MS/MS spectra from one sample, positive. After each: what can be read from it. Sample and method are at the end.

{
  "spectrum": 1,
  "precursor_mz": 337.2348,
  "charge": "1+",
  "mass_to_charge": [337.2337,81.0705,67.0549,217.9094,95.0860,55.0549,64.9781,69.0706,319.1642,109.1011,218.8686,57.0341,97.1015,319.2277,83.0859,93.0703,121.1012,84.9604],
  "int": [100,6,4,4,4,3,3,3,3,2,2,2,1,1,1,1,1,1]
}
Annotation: Small ions: 95.0860 C7H11+, 81.0705 C6H9+, 69.0706 C5H9+, 67.0549 C5H7+, 55.0549 C4H7+. The spectrum may be mixed. Elutes at 7.4 min. CE 40.

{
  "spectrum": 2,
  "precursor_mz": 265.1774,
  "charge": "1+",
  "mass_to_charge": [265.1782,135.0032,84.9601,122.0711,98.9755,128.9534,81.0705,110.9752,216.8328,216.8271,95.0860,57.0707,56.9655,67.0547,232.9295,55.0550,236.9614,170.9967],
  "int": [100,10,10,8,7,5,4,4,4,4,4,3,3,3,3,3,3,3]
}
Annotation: Ion formula probably C14H26NaO3+. Elutes at 7.4 min. CE 40.

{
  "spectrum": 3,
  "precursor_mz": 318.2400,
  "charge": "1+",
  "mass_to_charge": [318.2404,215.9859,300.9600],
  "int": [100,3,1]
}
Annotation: Ion formula probably C18H33NNaO2+. This ion alone may not settle the call. Elutes at 7.4 min. CE 40.

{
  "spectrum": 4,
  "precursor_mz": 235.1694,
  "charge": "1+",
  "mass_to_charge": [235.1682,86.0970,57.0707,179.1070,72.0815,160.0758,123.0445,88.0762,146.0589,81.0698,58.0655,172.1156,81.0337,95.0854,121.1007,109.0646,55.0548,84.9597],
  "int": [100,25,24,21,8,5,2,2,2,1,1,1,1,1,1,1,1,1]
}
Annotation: Precursor loses C4H8 to 179.1070. Small ions: 123.0445 C7H7O2+, 86.0970 C5H12N+, 81.0698 C6H9+, 72.0815 C4H10N+, 57.0707 C4H9+. Often a marker: 86.0970 (leucine or isoleucine immonium); isomers are possible. Elutes at 7.4 min. CE 40.

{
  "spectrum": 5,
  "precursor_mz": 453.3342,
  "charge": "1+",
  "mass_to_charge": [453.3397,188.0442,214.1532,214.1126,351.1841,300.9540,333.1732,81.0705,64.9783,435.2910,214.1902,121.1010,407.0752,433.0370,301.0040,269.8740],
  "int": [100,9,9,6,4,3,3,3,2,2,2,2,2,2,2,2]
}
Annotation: Small ions: 121.1010 C9H13+, 81.0705 C6H9+. The spectrum may be mixed. Elutes at 7.4 min. CE 40.

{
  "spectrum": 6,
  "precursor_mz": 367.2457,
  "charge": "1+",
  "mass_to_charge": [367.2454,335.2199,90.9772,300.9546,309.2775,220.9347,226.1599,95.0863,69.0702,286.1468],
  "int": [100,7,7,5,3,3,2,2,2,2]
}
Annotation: Precursor loses CH4O to 335.2199. Ion formula probably C19H36NaO5+. This ion alone may not settle the call. Elutes at 7.4 min. CE 40.

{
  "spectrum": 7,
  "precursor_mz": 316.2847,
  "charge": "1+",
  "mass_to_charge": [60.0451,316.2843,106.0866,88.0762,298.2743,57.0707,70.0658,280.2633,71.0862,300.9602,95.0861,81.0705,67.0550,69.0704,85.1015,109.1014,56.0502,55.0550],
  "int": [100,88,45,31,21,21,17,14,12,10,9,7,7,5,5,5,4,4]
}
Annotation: C18H38NO3+; most likely C18H37NO3 as [M+H]+. No structure assigned. The spectrum may be mixed. Elutes at 7.4 min. CE 40.
Candidates for C18H37NO3 [M+H]+, with the chance of each: 2-(hydroxymethyl)-5-tridecylpyrrolidine-3,4-diol, CCCCCCCCCCCCCC1NC(CO)C(O)C1O, p=0.10 | other, p=0.90

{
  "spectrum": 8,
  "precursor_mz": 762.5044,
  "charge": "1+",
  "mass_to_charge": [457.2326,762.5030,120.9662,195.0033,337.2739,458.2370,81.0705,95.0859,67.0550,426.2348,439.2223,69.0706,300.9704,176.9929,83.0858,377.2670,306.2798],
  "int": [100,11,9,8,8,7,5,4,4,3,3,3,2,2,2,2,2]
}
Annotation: [M+Na]+ of C41H74NO8P; a weak lead is LNAPE 18:2/N-18:2, CCCCCC=CCC=CCCCCCCCC(=O)NCCOP(=O)(O)OCC(O)COC(=O)CCCCCCCC=CCC=CCCCCC or something close to it. Likely class: Glycerophospholipids. Elutes at 7.4 min. CE 40.
Candidates for C41H74NO8P [M+Na]+, with the chance of each: LNAPE 18:2/N-18:2, CCCCCC=CCC=CCCCCCCCC(=O)NCCOP(=O)(O)OCC(O)COC(=O)CCCCCCCC=CCC=CCCCCC, p=0.55 | other, p=0.45

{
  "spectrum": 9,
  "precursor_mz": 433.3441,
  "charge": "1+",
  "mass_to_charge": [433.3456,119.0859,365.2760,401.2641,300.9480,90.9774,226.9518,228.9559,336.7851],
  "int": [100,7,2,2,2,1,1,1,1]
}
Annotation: Ion formula C29H46NaO+; adduct and structure open. This ion alone may not settle the call. Elutes at 7.4 min. CE 40.

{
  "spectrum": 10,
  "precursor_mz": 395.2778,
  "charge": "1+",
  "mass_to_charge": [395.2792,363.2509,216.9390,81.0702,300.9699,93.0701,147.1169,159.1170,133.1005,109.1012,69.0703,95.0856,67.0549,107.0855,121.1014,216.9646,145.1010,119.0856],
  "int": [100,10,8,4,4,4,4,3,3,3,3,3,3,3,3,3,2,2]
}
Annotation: Small ions: 159.1170 C12H15+, 147.1169 C11H15+, 109.1012 C8H13+, 93.0701 C7H9+, 81.0702 C6H9+. Elutes at 7.4 min. CE 40.

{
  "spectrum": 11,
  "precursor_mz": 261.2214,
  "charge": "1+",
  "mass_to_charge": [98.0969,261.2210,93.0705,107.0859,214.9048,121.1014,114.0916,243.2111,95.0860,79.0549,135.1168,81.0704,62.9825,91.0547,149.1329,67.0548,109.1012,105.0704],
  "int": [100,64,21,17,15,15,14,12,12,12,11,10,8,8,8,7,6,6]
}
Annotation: Fragments: 107.0859 C8H11+, 93.0705 C7H9+. Ion formula C18H29O+; adduct and structure open. The spectrum may be mixed. Elutes at 7.4 min. CE 40.

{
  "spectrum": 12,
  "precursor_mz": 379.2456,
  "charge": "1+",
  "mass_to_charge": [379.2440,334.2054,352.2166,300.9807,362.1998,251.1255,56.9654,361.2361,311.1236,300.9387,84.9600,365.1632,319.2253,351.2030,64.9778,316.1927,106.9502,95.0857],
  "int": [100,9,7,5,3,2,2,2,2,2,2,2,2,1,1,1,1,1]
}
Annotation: Precursor loses H2O to 361.2361, C2H4O2 to 319.2253. Small ions: 95.0857 C7H11+. Elutes at 7.4 min. CE 40.

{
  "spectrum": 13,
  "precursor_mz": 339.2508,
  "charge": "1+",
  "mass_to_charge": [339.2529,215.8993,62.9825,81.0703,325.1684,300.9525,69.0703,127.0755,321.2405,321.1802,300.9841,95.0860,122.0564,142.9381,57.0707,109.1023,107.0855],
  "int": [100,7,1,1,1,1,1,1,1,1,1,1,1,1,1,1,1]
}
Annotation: Small ions: 127.0755 C7H11O2+, 95.0860 C7H11+, 81.0703 C6H9+, 69.0703 C5H9+, 57.0707 C4H9+. The spectrum may be mixed. Elutes at 7.4 min. CE 40.

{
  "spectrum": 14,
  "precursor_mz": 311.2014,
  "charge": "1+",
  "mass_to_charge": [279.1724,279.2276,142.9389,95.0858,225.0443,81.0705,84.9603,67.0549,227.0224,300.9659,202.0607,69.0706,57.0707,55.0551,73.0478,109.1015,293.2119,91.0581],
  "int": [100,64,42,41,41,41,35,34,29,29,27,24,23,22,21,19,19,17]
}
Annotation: Small ions: 95.0858 C7H11+, 81.0705 C6H9+, 69.0706 C5H9+, 67.0549 C5H7+, 57.0707 C4H9+. The spectrum may be mixed. Elutes at 7.4 min. CE 40.

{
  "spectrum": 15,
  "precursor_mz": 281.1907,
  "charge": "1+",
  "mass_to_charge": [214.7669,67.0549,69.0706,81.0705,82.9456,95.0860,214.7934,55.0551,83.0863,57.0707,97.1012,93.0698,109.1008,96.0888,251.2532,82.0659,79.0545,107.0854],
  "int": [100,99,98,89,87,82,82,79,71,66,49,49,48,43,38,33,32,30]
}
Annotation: Small ions: 95.0860 C7H11+, 81.0705 C6H9+, 69.0706 C5H9+, 67.0549 C5H7+, 55.0551 C4H7+. The spectrum may be mixed. Elutes at 7.4 min. CE 40.

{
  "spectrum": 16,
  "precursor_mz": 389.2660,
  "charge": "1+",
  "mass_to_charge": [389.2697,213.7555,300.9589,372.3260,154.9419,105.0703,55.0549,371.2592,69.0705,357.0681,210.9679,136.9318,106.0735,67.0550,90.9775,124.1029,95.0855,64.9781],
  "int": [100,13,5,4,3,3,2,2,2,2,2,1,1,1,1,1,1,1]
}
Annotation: Small ions: 105.0703 C8H9+, 95.0855 C7H11+, 69.0705 C5H9+, 67.0550 C5H7+, 55.0549 C4H7+. Elutes at 7.4 min. CE 40.

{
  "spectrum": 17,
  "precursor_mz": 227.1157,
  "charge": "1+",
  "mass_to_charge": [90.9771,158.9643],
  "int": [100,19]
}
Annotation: Ion formula C12H16N2NaO+; adduct and structure open. This ion alone may not settle the call. Some main peaks are unassigned, so the spectrum may be mixed. The spectrum may be mixed. Elutes at 7.4 min. CE 40.

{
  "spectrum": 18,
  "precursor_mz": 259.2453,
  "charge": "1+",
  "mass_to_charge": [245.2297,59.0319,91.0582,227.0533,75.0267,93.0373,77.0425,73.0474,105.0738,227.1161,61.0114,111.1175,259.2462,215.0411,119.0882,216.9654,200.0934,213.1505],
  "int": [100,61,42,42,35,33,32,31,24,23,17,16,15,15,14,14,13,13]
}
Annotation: Unassigned. The spectrum may be mixed. Elutes at 7.4 min. CE 40.

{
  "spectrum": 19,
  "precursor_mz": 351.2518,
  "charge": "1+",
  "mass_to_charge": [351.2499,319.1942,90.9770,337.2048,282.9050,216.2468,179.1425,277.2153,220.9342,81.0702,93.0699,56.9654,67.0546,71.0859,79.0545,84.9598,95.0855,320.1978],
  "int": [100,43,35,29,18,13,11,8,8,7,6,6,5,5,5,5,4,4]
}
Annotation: Small ions: 93.0699 C7H9+, 81.0702 C6H9+, 79.0545 C6H7+, 71.0859 C5H11+, 67.0546 C5H7+. The spectrum may be mixed. Elutes at 7.4 min. CE 40.

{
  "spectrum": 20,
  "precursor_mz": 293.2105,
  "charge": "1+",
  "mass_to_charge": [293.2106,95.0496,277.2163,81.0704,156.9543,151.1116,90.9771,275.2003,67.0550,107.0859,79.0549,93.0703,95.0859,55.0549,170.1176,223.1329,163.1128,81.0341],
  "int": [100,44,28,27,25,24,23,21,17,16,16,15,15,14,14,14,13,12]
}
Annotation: Precursor loses H2O to 275.2003. Ion formula C18H29O3+; adduct and structure open. This scan alone may not settle the call. The spectrum may be mixed. Elutes at 7.4 min. CE 40.

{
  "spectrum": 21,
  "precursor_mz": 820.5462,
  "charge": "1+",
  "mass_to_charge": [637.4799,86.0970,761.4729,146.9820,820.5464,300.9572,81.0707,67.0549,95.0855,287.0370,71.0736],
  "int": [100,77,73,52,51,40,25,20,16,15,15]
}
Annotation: Precursor loses C3H9N to 761.4729. Ion formula probably C44H80NNaO9P+. Elutes at 7.4 min. CE 40.

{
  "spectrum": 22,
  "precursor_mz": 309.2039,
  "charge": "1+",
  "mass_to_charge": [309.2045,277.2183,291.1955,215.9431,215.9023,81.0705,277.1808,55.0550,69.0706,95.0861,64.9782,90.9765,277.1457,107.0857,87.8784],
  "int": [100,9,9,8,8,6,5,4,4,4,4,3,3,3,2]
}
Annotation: Ion formula probably C16H30NaO4+. The call may need more than this one scan. Elutes at 7.4 min. CE 40.

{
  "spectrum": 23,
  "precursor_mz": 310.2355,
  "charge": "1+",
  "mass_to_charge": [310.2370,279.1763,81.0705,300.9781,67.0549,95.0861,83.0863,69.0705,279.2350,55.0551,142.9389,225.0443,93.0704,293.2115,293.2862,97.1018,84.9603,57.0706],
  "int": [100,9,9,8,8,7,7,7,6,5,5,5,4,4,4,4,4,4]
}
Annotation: Small ions: 95.0861 C7H11+, 83.0863 C6H11+, 81.0705 C6H9+, 69.0705 C5H9+, 67.0549 C5H7+. Elutes at 7.4 min. CE 40.

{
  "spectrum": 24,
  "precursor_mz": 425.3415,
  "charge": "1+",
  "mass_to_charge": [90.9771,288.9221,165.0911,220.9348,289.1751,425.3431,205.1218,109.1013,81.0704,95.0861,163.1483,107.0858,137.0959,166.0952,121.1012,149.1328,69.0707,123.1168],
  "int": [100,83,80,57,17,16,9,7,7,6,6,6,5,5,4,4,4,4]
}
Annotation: Ion formula probably C29H45O2+. Some main peaks are unassigned, so the spectrum may be mixed. The spectrum may be mixed. Elutes at 7.4 min. CE 40.

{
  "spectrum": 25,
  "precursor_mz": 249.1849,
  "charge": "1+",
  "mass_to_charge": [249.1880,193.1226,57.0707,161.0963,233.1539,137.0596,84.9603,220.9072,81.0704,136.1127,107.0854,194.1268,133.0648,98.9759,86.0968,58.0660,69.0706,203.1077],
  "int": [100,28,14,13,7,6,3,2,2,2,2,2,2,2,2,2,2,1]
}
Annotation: Precursor loses C4H8 to 193.1226. Small ions: 107.0854 C8H11+, 81.0704 C6H9+, 57.0707 C4H9+. Formula candidates: C16H25O2+ 0.84. Elutes at 7.4 min. CE 40.

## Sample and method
Organism or sample type: Triticum aestivum
MS platform: Thermo Q Exactive HF-X Orbitrap
Extract: 80% methanol
Strain: Zhengmai 7698
Material: grain
Method: positive polarity, C18
This injection: cultivar: ZM7698; chromatography: Reversed phase; Thermo Hypersil GOLD C18 (100 x 2.1mm, 1.9um)
Data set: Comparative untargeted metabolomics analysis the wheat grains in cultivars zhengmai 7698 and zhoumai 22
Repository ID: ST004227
